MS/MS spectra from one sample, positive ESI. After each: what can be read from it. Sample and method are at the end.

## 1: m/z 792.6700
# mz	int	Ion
264.2484	552
264.9344	12
282.2452	14
366.3542	16
444.2918	15
600.5814	47
612.5856	1000	C42H76O2+•
613.3943	13
614.5549	165
630.5775	298
667.5967	26
668.5951	17
ID: A weak lead: HexCer 42:2;O2, C48H91NO8, [M+H-H2O]+. A better scan would help confirm this. (p = 0.65). Elutes at 23.3 min.

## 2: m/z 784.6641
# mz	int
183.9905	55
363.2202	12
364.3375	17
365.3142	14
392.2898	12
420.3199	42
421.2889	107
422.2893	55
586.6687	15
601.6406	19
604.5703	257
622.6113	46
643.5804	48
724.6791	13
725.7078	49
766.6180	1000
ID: Tentative composition C46H90NO8+. A better scan would help confirm this. Some main peaks are unassigned, so the spectrum may be mixed. Elutes at 23.3 min.

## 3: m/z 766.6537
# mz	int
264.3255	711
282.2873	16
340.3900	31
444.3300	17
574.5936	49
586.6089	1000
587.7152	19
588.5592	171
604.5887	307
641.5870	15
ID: Ion formula C46H88NO7+; adduct and structure open. A better scan would help confirm this. Elutes at 23.3 min.

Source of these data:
Organism: Homo sapiens
Study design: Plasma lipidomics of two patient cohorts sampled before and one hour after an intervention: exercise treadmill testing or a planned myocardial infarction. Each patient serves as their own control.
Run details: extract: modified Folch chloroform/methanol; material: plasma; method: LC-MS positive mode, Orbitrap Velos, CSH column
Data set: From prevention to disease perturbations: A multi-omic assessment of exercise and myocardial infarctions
